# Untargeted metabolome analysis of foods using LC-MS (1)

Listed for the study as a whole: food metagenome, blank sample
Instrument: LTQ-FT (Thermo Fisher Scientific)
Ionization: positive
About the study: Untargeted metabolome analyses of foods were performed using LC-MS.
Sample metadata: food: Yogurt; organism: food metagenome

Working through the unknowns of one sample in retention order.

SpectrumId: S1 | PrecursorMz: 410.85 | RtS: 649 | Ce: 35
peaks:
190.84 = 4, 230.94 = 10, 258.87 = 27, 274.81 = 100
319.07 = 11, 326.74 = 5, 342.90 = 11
Reads as inorganic or metal-containing ion. Estimated probability 0.65.

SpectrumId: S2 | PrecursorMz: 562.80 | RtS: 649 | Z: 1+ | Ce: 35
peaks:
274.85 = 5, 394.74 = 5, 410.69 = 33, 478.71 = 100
Reads as inorganic or metal-containing ion. Estimated probability 0.65. The spectrum may be mixed.

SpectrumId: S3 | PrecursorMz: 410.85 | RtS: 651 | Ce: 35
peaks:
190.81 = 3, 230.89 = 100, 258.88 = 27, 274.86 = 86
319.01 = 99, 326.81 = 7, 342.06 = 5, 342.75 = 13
Reads as inorganic or metal-containing ion. Estimated probability 0.65.

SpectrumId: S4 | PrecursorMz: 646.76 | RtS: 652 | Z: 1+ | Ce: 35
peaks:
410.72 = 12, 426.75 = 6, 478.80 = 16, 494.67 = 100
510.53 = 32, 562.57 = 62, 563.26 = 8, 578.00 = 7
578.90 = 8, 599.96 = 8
Reads as inorganic or metal-containing ion. Estimated probability 0.65.

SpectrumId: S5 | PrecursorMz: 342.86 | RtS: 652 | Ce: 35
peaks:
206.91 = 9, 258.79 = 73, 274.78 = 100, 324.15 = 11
Reads as inorganic or metal-containing ion. Estimated probability 0.65.

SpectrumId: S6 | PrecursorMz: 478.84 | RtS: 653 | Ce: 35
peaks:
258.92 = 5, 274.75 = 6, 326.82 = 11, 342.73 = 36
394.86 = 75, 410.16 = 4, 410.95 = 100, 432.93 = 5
Reads as inorganic or metal-containing ion. Estimated probability 0.65.

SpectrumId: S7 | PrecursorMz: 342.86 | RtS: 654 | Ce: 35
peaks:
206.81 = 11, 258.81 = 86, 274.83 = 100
Reads as inorganic or metal-containing ion. Estimated probability 0.65.

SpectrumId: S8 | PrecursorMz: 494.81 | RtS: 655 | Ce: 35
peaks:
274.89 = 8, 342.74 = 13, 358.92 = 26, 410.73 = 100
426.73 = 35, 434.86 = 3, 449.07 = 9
Reads as inorganic or metal-containing ion. Estimated probability 0.65.

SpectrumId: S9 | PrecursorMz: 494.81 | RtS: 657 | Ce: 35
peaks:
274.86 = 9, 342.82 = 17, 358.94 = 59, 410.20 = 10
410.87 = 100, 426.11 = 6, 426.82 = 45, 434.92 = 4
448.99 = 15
Reads as inorganic or metal-containing ion. Estimated probability 0.65.

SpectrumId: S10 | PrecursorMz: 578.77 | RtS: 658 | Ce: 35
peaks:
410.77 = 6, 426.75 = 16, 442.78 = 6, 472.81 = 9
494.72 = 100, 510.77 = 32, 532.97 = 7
Reads as inorganic or metal-containing ion. Estimated probability 0.65.

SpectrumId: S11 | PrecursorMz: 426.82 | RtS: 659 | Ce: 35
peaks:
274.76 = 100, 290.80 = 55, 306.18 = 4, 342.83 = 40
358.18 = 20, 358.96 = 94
Reads as inorganic or metal-containing ion. Estimated probability 0.65.

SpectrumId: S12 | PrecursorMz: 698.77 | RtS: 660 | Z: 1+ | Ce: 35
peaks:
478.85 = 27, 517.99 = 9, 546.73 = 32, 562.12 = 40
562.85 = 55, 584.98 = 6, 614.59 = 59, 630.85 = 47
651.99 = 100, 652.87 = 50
Reads as inorganic or metal-containing ion. Estimated probability 0.65.

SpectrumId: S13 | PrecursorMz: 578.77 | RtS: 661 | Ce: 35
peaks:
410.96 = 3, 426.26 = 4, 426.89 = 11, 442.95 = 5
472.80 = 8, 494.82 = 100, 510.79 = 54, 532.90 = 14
Reads as inorganic or metal-containing ion. Estimated probability 0.65.

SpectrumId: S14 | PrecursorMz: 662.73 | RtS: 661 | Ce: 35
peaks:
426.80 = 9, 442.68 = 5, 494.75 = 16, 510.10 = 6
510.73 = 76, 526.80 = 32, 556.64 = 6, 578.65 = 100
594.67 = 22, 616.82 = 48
Reads as inorganic or metal-containing ion. Estimated probability 0.65.

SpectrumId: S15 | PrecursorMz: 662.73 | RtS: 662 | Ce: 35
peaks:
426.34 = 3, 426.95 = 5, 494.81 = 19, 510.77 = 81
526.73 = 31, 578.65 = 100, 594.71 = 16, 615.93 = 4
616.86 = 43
Reads as inorganic or metal-containing ion. Estimated probability 0.65.

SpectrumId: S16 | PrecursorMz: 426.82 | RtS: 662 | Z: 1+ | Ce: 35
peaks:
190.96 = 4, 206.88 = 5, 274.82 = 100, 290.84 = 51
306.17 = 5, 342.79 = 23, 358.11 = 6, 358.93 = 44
Reads as inorganic or metal-containing ion. Estimated probability 0.65.

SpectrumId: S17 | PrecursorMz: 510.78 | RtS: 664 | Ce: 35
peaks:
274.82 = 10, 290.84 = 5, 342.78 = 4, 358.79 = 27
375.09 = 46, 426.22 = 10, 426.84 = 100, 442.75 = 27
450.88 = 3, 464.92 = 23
Reads as inorganic or metal-containing ion. Estimated probability 0.65.

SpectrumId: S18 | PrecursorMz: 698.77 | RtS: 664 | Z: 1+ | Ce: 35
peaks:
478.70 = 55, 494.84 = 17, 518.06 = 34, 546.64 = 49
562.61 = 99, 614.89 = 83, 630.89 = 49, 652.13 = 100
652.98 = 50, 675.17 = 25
Reads as inorganic or metal-containing ion. Estimated probability 0.65.

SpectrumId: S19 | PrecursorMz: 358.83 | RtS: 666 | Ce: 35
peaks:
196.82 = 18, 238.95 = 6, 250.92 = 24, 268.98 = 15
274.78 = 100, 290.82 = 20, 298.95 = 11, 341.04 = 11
Reads as inorganic or metal-containing ion. Estimated probability 0.65. The spectrum may be mixed.

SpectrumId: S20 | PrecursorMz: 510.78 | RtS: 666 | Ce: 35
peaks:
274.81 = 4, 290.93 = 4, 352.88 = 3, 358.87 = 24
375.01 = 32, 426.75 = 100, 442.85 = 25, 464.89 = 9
Reads as inorganic or metal-containing ion. Estimated probability 0.65.

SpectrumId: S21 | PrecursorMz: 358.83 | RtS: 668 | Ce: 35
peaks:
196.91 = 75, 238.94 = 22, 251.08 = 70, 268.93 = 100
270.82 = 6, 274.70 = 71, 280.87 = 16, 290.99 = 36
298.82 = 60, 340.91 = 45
Reads as inorganic or metal-containing ion. Estimated probability 0.65.

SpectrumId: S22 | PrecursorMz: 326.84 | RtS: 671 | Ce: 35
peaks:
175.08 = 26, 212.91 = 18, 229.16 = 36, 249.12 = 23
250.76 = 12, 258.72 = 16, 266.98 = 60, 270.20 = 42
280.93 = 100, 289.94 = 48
Reads as inorganic or metal-containing ion. Estimated probability 0.65.

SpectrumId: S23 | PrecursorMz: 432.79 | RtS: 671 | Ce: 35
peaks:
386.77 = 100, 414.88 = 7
Reads as inorganic or metal-containing ion. Estimated probability 0.65.

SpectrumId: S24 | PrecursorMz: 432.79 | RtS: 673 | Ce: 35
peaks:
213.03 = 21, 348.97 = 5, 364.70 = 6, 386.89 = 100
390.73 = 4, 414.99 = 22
Reads as inorganic or metal-containing ion. Estimated probability 0.65.

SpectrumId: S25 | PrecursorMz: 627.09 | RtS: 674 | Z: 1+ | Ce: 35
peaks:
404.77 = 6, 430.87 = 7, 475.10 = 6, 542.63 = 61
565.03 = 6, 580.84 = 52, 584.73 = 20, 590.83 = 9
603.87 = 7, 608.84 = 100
Reads as inorganic or metal-containing ion. Estimated probability 0.65.

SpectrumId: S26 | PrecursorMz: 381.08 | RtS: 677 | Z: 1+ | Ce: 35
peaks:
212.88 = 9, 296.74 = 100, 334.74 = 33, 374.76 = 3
Reads as inorganic or metal-containing ion. Estimated probability 0.65.

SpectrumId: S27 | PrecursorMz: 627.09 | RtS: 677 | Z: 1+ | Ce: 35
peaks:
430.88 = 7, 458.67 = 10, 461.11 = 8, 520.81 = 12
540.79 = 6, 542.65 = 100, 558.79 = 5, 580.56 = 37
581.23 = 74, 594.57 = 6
Reads as inorganic or metal-containing ion. Estimated probability 0.65.

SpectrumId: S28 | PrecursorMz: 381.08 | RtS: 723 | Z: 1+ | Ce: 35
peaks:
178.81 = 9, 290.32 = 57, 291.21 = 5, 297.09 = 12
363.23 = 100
Reads as inorganic or metal-containing ion. A better scan would help confirm this. Estimated probability 0.78.

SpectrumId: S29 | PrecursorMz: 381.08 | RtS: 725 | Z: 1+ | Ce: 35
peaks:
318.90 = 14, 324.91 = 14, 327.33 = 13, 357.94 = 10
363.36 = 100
Reads as inorganic or metal-containing ion. A better scan would help confirm this. Estimated probability 0.78.

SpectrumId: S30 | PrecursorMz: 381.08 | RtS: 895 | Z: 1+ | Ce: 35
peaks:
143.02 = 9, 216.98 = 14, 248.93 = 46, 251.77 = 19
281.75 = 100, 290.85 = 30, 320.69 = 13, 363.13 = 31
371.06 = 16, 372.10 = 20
Reads as inorganic or metal-containing ion. Estimated probability 0.65.

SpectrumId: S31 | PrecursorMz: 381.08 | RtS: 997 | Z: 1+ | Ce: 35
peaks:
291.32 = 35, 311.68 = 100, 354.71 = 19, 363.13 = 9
Reads as inorganic or metal-containing ion. Estimated probability 0.65.

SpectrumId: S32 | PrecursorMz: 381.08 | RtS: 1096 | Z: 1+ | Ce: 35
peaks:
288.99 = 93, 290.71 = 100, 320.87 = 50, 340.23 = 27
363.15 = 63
Reads as inorganic or metal-containing ion. Estimated probability 0.65.

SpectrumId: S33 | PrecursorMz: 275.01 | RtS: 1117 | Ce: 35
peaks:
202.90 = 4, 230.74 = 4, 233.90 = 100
Reads as inorganic or metal-containing ion. Estimated probability 0.65.

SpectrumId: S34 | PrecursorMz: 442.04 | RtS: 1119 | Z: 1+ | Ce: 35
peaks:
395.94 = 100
Reads as inorganic or metal-containing ion. Estimated probability 0.65.
